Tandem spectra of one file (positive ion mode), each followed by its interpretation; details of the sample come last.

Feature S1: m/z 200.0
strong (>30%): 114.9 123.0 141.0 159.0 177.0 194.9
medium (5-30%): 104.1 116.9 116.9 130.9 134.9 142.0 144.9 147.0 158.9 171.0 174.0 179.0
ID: Likely inorganic or metal-containing ion. tR 13.4 min.

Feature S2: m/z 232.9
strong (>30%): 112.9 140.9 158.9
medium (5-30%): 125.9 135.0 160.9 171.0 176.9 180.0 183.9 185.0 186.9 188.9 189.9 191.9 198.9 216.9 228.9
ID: Likely inorganic or metal-containing ion. tR 13.3 min.

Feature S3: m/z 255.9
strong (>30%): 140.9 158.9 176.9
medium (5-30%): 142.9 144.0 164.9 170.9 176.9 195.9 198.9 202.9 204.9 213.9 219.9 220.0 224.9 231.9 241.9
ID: Likely inorganic or metal-containing ion. tR 13.4 min.

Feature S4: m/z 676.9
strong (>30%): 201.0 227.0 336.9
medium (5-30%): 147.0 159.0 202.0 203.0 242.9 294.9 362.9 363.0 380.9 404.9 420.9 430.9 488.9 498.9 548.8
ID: Likely inorganic or metal-containing ion. tR 13.2 min.

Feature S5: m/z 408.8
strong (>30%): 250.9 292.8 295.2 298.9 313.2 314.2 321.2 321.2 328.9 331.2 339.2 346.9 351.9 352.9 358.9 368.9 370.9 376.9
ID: Likely inorganic or metal-containing ion. tR 13.4 min.

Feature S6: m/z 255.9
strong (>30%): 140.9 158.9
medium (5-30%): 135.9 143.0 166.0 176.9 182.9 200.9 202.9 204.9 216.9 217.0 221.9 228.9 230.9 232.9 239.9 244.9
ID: Likely inorganic or metal-containing ion. tR 13.3 min.

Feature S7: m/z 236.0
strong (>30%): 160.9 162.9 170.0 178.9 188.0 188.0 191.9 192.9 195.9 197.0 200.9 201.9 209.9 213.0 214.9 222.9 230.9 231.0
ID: Likely inorganic or metal-containing ion. tR 13.4 min.

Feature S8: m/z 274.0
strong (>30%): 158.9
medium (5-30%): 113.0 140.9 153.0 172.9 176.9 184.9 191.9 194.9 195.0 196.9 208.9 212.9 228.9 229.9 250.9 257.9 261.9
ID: Likely inorganic or metal-containing ion. tR 13.3 min.

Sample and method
Sample origin: Homo sapiens
MS platform: maXis
Study design: Longitudinal sputum samples from a single cystic fibrosis patient over about four years, covering four pulmonary exacerbation events. The study asks whether lipids and other metabolites track exacerbation, treatment and stable states in this individual.
Extract: ethyl acetate then methanol
Clinical group: cystic fibrosis
Material: sputum
Method: maXis qTOF, positive mode
Project: 4y longitudinal
